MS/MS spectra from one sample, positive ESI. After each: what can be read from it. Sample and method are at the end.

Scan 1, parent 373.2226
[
#1 (135.1169 : 100.00) <C10H15+>
#2 (109.1015 : 82.42) <C8H13+>
#3 (193.1587 : 76.86) <C13H21O+>
#4 (211.1691 : 73.29) <C13H23O2+>
#5 (175.1481 : 56.01) <C13H19+>
#6 (119.0857 : 43.48) <C9H11+>
#7 (95.0860 : 29.35) <C7H11+>
#8 (133.1012 : 23.75)
#9 (209.1169 : 23.39) <C12H17O3+>
#10 (107.0859 : 22.27) <C8H11+>
]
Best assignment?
Ion C19H33O7+, likely [M+H]+ of C19H32O7; structure open. (p = 0.94). Elutes at 169 s.
Structure candidates for C19H32O7 [M+H]+, most likely first: CC1=CC(=O)CC(C)(C)C1CCC(C)OC1OC(CO)C(O)C(O)C1O 0.12; not listed 0.88

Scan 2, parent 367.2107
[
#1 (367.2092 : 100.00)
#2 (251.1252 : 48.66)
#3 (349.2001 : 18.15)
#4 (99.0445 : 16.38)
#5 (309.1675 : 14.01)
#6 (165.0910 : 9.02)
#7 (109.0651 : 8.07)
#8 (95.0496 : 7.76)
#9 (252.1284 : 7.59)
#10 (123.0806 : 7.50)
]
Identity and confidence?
Probably not a sample metabolite as such: magnesium adduct ion, MgC16H36O5Cl+. (p = 0.67). Elutes at 183 s.

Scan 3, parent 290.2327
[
#1 (227.1639 : 100.00) <C13H23O3+ (loss of C2H9NO)>
#2 (209.1534 : 57.81) <C13H21O2+ (loss of C2H11NO2)>
#3 (122.0272 : 51.27)
#4 (127.1118 : 46.19) <C8H15O+>
#5 (109.1015 : 42.53) <C8H13+>
#6 (203.0735 : 32.86)
#7 (153.0910 : 31.86) <C9H13O2+>
#8 (99.0445 : 27.71) <C5H7O2+>
#9 (171.1018 : 27.12)
#10 (123.0805 : 24.99) <C8H11O+>
]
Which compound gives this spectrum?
Ion C15H32NO4+, likely [M+NH4]+ of C15H28O4; structure open. (p = 0.82). Elutes at 150 s.

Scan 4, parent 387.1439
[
#1 (181.0858 : 100.00) <C10H13O3+>
#2 (83.0861 : 51.56) <C6H11+>
#3 (167.0702 : 44.29) <C9H11O3+>
#4 (137.0598 : 43.80) <C8H9O2+>
#5 (143.0703 : 37.08) <C7H11O3+>
#6 (284.2582 : 34.69)
#7 (175.0987 : 34.25)
#8 (125.0962 : 32.45) <C8H13O+>
#9 (111.0807 : 29.76) <C7H11O+>
#10 (191.0702 : 25.51) <C11H11O3+>
]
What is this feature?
Ion C21H23O7+, likely [M+H]+ of C21H22O7; structure open. (p = 0.76). Elutes at 212 s.

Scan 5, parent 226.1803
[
#1 (226.1799 : 100.00) <C13H24NO2+ precursor>
#2 (86.0969 : 87.70) <C5H12N+>
#3 (95.0860 : 7.57) <C7H11+>
#4 (87.1002 : 5.58)
]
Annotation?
Ion C13H24NO2+, likely [M+H]+ of C13H23NO2; structure open. (p = 0.72). Elutes at 209 s.

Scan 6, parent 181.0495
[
#1 (181.0494 : 100.00) <C9H9O4+ precursor>
#2 (171.0651 : 17.26)
#3 (85.0290 : 4.97) <C4H5O2+ (loss of C5H4O2)>
#4 (110.0366 : 4.40) <C6H6O2+•>
#5 (95.0496 : 4.39) <C6H7O+ (loss of C3H2O3)>
#6 (125.0599 : 4.06) <C7H9O2+ (loss of C2O2)>
#7 (153.0546 : 3.71) <C8H9O3+ (loss of CO)>
#8 (97.0652 : 3.51) <C6H9O+ (loss of C3O3)>
#9 (142.0261 : 2.85) <C6H6O4+•>
#10 (111.0445 : 2.84) <C6H7O2+ (loss of C3H2O2)>
]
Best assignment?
Tentatively Syringic acid, COc1cc(C(=O)O)cc(OC)c1O (C9H10O5, [M+H-H2O]+). (p = 0.57). Elutes at 154 s.
Structure candidates for C9H10O5 [M+H-H2O]+, most likely first: Syringic acid, COc1cc(C(=O)O)cc(OC)c1O 0.57; 3-Hydroxy-4,5-dimethoxybenzoic acid, COc1cc(C(=O)O)cc(O)c1OC 0.04; not listed 0.39

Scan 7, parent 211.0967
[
#1 (149.0597 : 100.00) <C9H9O2+ (*CCOC(=O)c1ccccc1)>
#2 (105.0338 : 59.13) <C7H5O+ benzoyl>
#3 (150.0630 : 12.07)
#4 (106.0371 : 5.43)
#5 (95.0496 : 5.20) <C6H7O+>
#6 (153.0909 : 4.34) <C9H13O2+ (loss of C2H2O2)>
]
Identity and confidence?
Likely 2-(2-Hydroxyethoxy)ethyl benzoate, O=C(OCCOCCO)c1ccccc1 (C11H14O4, [M+H]+). (p = 0.75). Elutes at 182 s.
Structure candidates for C11H14O4 [M+H]+, most likely first: 2-(2-Hydroxyethoxy)ethyl benzoate, O=C(OCCOCCO)c1ccccc1 0.75; not listed 0.25

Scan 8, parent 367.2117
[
#1 (367.2107 : 100.00) <C20H31O6+ precursor>
#2 (99.0445 : 76.37) <C5H7O2+>
#3 (109.0652 : 30.69) <C7H9O+>
#4 (165.0909 : 25.66) <C10H13O2+>
#5 (123.0807 : 23.57) <C8H11O+>
#6 (95.0870 : 20.09)
#7 (93.0714 : 19.96)
#8 (107.0859 : 19.67) <C8H11+>
#9 (183.1017 : 18.51) <C10H15O3+>
#10 (125.0962 : 16.87) <C8H13O+>
]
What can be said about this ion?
Tentative composition C20H31O6+. (p = 0.67). Elutes at 204 s.

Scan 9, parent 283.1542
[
#1 (265.1476 : 100.00)
#2 (99.0445 : 74.46) <C5H7O2+>
#3 (223.1327 : 74.07) <C13H19O3+ (loss of C2H4O2)>
#4 (247.1327 : 61.57) <C15H19O3+ (loss of 2 H2O)>
#5 (205.1223 : 57.23) <C13H17O2+ (loss of C2H6O3)>
#6 (283.1517 : 40.45) <C15H23O5+ precursor>
#7 (101.0601 : 36.11) <C5H9O2+>
#8 (137.0961 : 30.83) <C9H13O+>
#9 (95.0496 : 30.69) <C6H7O+>
#10 (95.0860 : 24.04) <C7H11+>
]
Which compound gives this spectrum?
Ion C15H23O5+, likely [M+H]+ of C15H22O5; structure open. (p = 0.93). Elutes at 182 s.
Structure candidates for C15H22O5 [M+H]+, most likely first: artemisinin, CC1CCC2C(C)C(=O)OC3OC4(C)CCC1C32OO4 0.11; CC(C=CC1(O)C2(C)COC1(C)CC(O)C2)=CC(=O)O 0.08; CC1CCC2C3(COC4OC5(C)CCC1C42OO5)CO3 0.04; Merulin C, (rel)-, CC1(C)C=CC(=O)C2(C)OOC3CC12CCC3(O)CO 0.04; not listed 0.73

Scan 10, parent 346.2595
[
#1 (125.0962 : 100.00) <C8H13O+>
#2 (311.2212 : 88.33) <C18H31O4+ (loss of H2O + NH3)>
#3 (293.2108 : 61.57) <C18H29O3+ (loss of 2 H2O + NH3)>
#4 (155.1066 : 42.46) <C9H15O2+>
#5 (275.2004 : 37.87) <C18H27O2+ (loss of H9NO3)>
#6 (127.1119 : 36.30) <C8H15O+>
#7 (211.1691 : 24.52) <C13H23O2+>
#8 (99.0445 : 21.11) <C5H7O2+>
#9 (193.1587 : 21.04)
#10 (312.2246 : 20.98)
]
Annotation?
Ion C18H36NO5+, likely [M+NH4]+ of C18H32O5; structure open. (p = 0.90). Elutes at 207 s.

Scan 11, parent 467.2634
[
#1 (467.2600 : 100.00) <C23H40NaO8+ precursor>
#2 (251.1254 : 47.12) <C12H20NaO4+>
#3 (366.2642 : 35.67)
#4 (95.0860 : 26.44) <C7H11+>
#5 (125.0962 : 26.44) <C8H13O+>
#6 (99.0443 : 24.94) <C5H7O2+>
#7 (107.0859 : 21.22) <C8H11+>
#8 (85.0290 : 20.01) <C4H5O2+>
#9 (431.2283 : 17.72)
#10 (227.1310 : 17.07)
]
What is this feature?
Ion C23H40NaO8+, likely [M+Na]+ of C23H40O8; structure open. This scan alone may not settle the call. (p = 0.77). Elutes at 213 s.

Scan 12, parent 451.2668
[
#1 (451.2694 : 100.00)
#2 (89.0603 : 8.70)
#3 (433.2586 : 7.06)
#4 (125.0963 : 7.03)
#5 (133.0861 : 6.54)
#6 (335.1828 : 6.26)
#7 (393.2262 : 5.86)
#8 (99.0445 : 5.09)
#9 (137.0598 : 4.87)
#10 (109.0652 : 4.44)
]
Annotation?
Mass differences fit H2O to 433.2586. Tentative formulas, best first: C23H40NaO7+ (91% of fragment height). The first would be C23H40O7 as [M+Na]+. If C23H40NaO7+: fragments: 433.2586 C23H38NaO6+, 335.1828 C17H28NaO5+, 137.0598 C8H9O2+, 125.0963 C8H13O+, 109.0652 C7H9O+, 99.0445 C5H7O2+, 89.0603 C4H9O2+. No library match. Elutes at 210 s.

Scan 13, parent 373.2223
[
#1 (135.1168 : 100.00) <C10H15+>
#2 (193.1586 : 73.39) <C13H21O+>
#3 (109.1014 : 73.00) <C8H13+>
#4 (175.1480 : 58.30) <C13H19+>
#5 (211.1692 : 50.68) <C13H23O2+>
#6 (119.0857 : 36.72) <C9H11+>
#7 (133.1012 : 26.07)
#8 (95.0859 : 17.94) <C7H11+>
#9 (137.0960 : 17.43) <C9H13O+>
#10 (136.1201 : 13.79)
]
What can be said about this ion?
Ion C19H33O7+, likely [M+H]+ of C19H32O7; structure open. Likely class: Fatty Acyls. (p = 0.98). Elutes at 157 s.
Structure candidates for C19H32O7 [M+H]+, most likely first: CC1=CC(=O)CC(C)(C)C1CCC(C)OC1OC(CO)C(O)C(O)C1O 0.12; not listed 0.88

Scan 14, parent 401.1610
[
#1 (167.0703 : 100.00) <C9H11O3+>
#2 (330.1094 : 97.51) <C18H18O6+•>
#3 (315.0860 : 75.68) <C17H15O6+ (loss of C5H10O)>
#4 (349.2007 : 69.19)
#5 (383.1485 : 53.61) <C22H23O6+ (loss of H2O)>
#6 (217.0858 : 48.51) <C13H13O3+>
#7 (331.1145 : 39.36)
#8 (99.0445 : 37.82) <C5H7O2+>
#9 (165.0933 : 29.74)
#10 (331.1898 : 27.66)
]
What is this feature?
Tentative composition C22H25O7+. (p = 0.57). Elutes at 205 s.

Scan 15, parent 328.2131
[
#1 (107.0859 : 100.00) <C8H11+>
#2 (125.0962 : 87.79) <C8H13O+>
#3 (99.0445 : 78.03) <C5H7O2+>
#4 (155.1066 : 73.19) <C9H15O2+>
#5 (95.0860 : 69.38) <C7H11+>
#6 (127.1119 : 63.57) <C8H15O+>
#7 (123.0807 : 63.04) <C8H11O+>
#8 (189.1272 : 54.83)
#9 (275.2047 : 50.68)
#10 (183.1017 : 50.59) <C10H15O3+>
]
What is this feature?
Tentative composition C17H30NO5+. Possibly formed in the source. (p = 0.69). Elutes at 185 s.

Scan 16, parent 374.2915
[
#1 (311.2212 : 100.00) <C18H31O4+ (loss of C2H9NO)>
#2 (211.1690 : 76.27) <C13H23O2+>
#3 (293.2104 : 58.30) <C18H29O3+ (loss of C2H11NO2)>
#4 (193.1586 : 49.66) <C13H21O+>
#5 (155.1066 : 28.15) <C9H15O2+>
#6 (127.1118 : 26.61) <C8H15O+>
#7 (312.2246 : 26.51)
#8 (275.2003 : 26.46) <C18H27O2+ (loss of C2H13NO3)>
#9 (107.0858 : 26.42) <C8H11+>
#10 (125.0962 : 23.35) <C8H13O+>
]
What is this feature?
Tentative composition C20H40NO5+. This scan alone may not settle the call. (p = 0.82). Elutes at 198 s.

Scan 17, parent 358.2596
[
#1 (209.1172 : 100.00)
#2 (295.1902 : 84.52) <C17H27O4+ (loss of C2H9NO)>
#3 (99.0445 : 22.44) <C5H7O2+>
#4 (296.1939 : 21.77)
#5 (155.1087 : 19.10)
#6 (358.2616 : 16.53) <C19H36NO5+ precursor>
#7 (210.1205 : 16.28)
#8 (95.0497 : 16.00) <C6H7O+>
#9 (109.0651 : 15.66) <C7H9O+>
#10 (107.0859 : 15.42) <C8H11+>
]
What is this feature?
Ion C19H36NO5+, likely [M+NH4]+ of C19H32O5; structure open. This scan alone may not settle the call. (p = 0.71). Elutes at 208 s.

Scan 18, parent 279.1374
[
#1 (279.1374 : 100.00) <C19H19O2+ precursor>
#2 (211.0752 : 65.33) <C14H11O2+ (loss of C5H8)>
#3 (225.0908 : 55.57) <C15H13O2+ (loss of C4H6)>
#4 (237.0908 : 54.98) <C16H13O2+ (loss of C3H6)>
#5 (232.1693 : 24.28)
#6 (238.0944 : 13.21)
#7 (107.0494 : 12.10) <C7H7O+>
#8 (226.0943 : 11.22)
#9 (233.1727 : 10.96)
#10 (117.0702 : 9.65) <C9H9+>
]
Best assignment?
[M+H]+ of C19H18O2; a weak lead is Oc1ccc2cc1Oc1ccc(cc1)CCC=CC=CC2 or something close to it. (p = 0.51). Elutes at 186 s.
Structure candidates for C19H18O2 [M+H]+, most likely first: Oc1ccc2cc1Oc1ccc(cc1)CCC=CC=CC2 0.41; Oc1ccc2cc1-c1cc(ccc1O)CCC=CC=CC2 0.03; not listed 0.56

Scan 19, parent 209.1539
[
#1 (165.1273 : 100.00) <C11H17O+ (loss of C2H4O)>
#2 (209.1534 : 56.20) <C13H21O2+ precursor>
#3 (149.0597 : 46.51)
#4 (99.0444 : 25.90) <C5H7O2+>
#5 (153.0909 : 24.35) <C9H13O2+ (loss of C4H8)>
#6 (105.0338 : 21.98) <C7H5O+>
#7 (109.1014 : 18.07) <C8H13+>
#8 (107.0858 : 16.48) <C8H11+>
#9 (121.1013 : 15.60) <C9H13+ (loss of C4H8O2)>
#10 (109.0650 : 15.44) <C7H9O+>
]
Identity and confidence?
Ion C13H21O2+, likely [M+H]+ of C13H20O2; structure open. (p = 0.87). Elutes at 189 s.

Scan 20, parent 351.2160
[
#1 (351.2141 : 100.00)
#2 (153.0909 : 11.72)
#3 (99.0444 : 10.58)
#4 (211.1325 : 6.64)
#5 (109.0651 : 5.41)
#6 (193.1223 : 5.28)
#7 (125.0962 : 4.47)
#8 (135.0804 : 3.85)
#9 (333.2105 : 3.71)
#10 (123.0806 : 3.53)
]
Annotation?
Tentative formulas, best first: C20H31O5+ (87% of fragment height). If C20H31O5+: fragment formulas: 211.1325 C12H19O3+, 193.1223 C12H17O2+, 153.0909 C9H13O2+, 135.0804 C9H11O+, 125.0962 C8H13O+, 123.0806 C8H11O+, 109.0651 C7H9O+, 99.0444 C5H7O2+. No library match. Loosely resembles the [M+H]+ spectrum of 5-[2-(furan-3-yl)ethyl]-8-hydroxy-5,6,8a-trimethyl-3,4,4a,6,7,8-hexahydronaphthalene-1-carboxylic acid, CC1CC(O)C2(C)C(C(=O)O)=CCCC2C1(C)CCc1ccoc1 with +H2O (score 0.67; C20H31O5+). Elutes at 197 s.

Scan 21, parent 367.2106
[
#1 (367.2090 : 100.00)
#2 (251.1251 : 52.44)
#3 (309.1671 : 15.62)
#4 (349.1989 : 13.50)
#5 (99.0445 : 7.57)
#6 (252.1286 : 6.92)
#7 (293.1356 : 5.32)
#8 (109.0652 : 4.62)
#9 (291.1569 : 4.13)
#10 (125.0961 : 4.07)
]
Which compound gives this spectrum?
Probably not a sample metabolite as such: magnesium adduct ion, MgC16H36O5Cl+. (p = 0.67). Elutes at 178 s.

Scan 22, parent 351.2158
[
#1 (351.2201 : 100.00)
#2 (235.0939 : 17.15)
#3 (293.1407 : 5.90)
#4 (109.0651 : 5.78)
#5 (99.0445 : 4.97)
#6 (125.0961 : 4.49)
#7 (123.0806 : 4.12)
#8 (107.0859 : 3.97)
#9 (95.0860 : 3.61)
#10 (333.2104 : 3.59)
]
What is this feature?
By mass alone: 123.0806 C8H11O+, 109.0651 C7H9O+, 107.0859 C8H11+, 99.0445 C5H7O2+, 95.0860 C7H11+. No formula scored well. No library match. Elutes at 184 s.

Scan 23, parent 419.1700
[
#1 (330.1094 : 100.00) <C18H18O6+•>
#2 (315.0859 : 60.11) <C17H15O6+>
#3 (167.0702 : 51.42) <C9H11O3+>
#4 (205.0858 : 37.67) <C12H13O3+>
#5 (217.0858 : 31.88) <C13H13O3+>
#6 (331.1132 : 27.61)
#7 (173.0596 : 26.54) <C11H9O2+>
#8 (383.1483 : 15.32) <C22H23O6+ (loss of 2 H2O)>
#9 (316.0894 : 14.81)
#10 (247.0963 : 13.67) <C14H15O4+>
]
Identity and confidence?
Likely syringaresinol, COc1cc(C2OCC3C(c4cc(OC)c(O)c(OC)c4)OCC23)cc(OC)c1O or a close isomer (C22H26O8, [M+H]+). (p = 0.80). Elutes at 162 s.
Structure candidates for C22H26O8 [M+H]+, most likely first: syringaresinol, COc1cc(C2OCC3C(c4cc(OC)c(O)c(OC)c4)OCC23)cc(OC)c1O 0.44; not listed 0.56

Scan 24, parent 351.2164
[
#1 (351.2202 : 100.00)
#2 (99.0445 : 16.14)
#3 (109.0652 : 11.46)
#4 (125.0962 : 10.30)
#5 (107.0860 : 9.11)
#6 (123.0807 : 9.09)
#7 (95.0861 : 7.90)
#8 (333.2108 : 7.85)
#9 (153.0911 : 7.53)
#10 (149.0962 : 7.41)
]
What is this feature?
Tentative formulas, best first: C20H31O5+ (95% of fragment height). If C20H31O5+: main product ions: 153.0911 C9H13O2+, 149.0962 C10H13O+, 125.0962 C8H13O+, 123.0807 C8H11O+, 109.0652 C7H9O+, 107.0860 C8H11+, 99.0445 C5H7O2+, 95.0861 C7H11+. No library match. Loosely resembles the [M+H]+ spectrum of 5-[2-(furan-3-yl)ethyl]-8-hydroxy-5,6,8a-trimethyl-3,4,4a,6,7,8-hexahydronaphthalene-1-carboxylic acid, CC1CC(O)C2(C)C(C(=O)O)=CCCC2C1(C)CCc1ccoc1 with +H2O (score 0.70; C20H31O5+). Elutes at 191 s.

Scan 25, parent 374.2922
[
#1 (242.2113 : 100.00) <C14H28NO2+>
#2 (243.2148 : 11.82)
#3 (125.0963 : 10.24) <C8H13O+>
#4 (99.0445 : 7.39) <C5H7O2+>
#5 (311.2215 : 6.74) <C18H31O4+ (loss of C2H9NO)>
#6 (107.0859 : 6.46) <C8H11+>
#7 (293.2105 : 5.28) <C18H29O3+ (loss of C2H11NO2)>
#8 (242.1883 : 5.13)
#9 (95.0860 : 4.98) <C7H11+>
#10 (153.0910 : 4.92) <C9H13O2+>
]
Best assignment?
Tentative composition C20H40NO5+. This scan alone may not settle the call. (p = 0.83). Elutes at 210 s.

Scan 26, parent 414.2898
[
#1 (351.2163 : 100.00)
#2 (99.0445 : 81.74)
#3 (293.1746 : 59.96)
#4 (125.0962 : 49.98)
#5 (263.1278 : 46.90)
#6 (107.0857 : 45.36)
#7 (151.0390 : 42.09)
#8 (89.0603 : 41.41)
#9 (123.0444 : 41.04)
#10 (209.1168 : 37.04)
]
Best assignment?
By mass alone: 123.0444 C7H7O2+, 107.0857 C8H11+, 99.0445 C5H7O2+, 89.0603 C4H9O2+. Commonly read as 89.0603 (polyethylene glycol unit), though other structures fit. No formula scored well. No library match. Elutes at 212 s.

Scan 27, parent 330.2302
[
#1 (155.1065 : 100.00) <C9H15O2+>
#2 (267.1587 : 43.12) <C15H23O4+ (loss of C2H9NO)>
#3 (151.0753 : 39.28) <C9H11O2+>
#4 (95.0860 : 26.29) <C7H11+>
#5 (137.0597 : 24.82) <C8H9O2+>
#6 (209.1168 : 23.39)
#7 (295.1631 : 19.59)
#8 (159.0764 : 19.54)
#9 (137.0961 : 17.08) <C9H13O+>
#10 (99.0445 : 16.78) <C5H7O2+>
]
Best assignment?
Tentative composition C17H32NO5+. (p = 0.72). Elutes at 169 s.

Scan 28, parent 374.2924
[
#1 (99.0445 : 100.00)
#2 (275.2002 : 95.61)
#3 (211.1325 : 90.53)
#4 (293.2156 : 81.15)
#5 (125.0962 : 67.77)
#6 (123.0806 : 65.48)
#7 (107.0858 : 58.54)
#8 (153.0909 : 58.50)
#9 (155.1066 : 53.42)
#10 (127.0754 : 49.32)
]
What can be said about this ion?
By mass alone: 107.0858 C8H11+, 99.0445 C5H7O2+. No formula scored well. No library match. Elutes at 182 s.

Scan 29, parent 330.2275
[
#1 (151.0754 : 100.00) <C9H11O2+>
#2 (137.0598 : 70.02) <C8H9O2+>
#3 (99.0445 : 36.38) <C5H7O2+>
#4 (287.1272 : 35.79)
#5 (127.0755 : 35.33) <C7H11O2+>
#6 (209.1168 : 34.94)
#7 (149.0598 : 34.77) <C9H9O2+>
#8 (253.0895 : 34.72)
#9 (189.0909 : 33.74)
#10 (330.2249 : 32.76) <C17H32NO5+ precursor>
]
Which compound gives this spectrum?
Ion C17H32NO5+, likely [M+NH4]+ of C17H28O5; structure open. This scan alone may not settle the call. (p = 0.71). Elutes at 148 s.

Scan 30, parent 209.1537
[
#1 (149.0597 : 100.00)
#2 (105.0338 : 50.00) <C7H5O+>
#3 (191.1065 : 19.49)
#4 (99.0445 : 18.58) <C5H7O2+>
#5 (109.0651 : 17.33) <C7H9O+>
#6 (153.0909 : 16.92) <C9H13O2+ (loss of C4H8)>
#7 (163.1117 : 14.59) <C11H15O+ (loss of C2H6O)>
#8 (145.1011 : 14.26) <C11H13+ (loss of C2H8O2)>
#9 (133.1012 : 13.79)
#10 (95.0496 : 12.87) <C6H7O+>
]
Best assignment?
Ion C13H21O2+, likely [M+H]+ of C13H20O2; structure open. (p = 1.00). Elutes at 183 s.
Structure candidates for C13H20O2 [M+H]+, most likely first: CC(=O)C=CC12OC1(C)CCCC2(C)C 0.16; hydroxy-beta-ionone, CC(=O)C=CC1=C(C)CC(O)CC1(C)C 0.05; not listed 0.79

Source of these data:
Listed for the study as a whole: Homo sapiens, environmental samples
Mass spectrometer: Orbitrap (Q-Exactive)
Preparation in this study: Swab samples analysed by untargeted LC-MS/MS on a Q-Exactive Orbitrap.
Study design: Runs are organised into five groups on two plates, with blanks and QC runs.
Material: swab
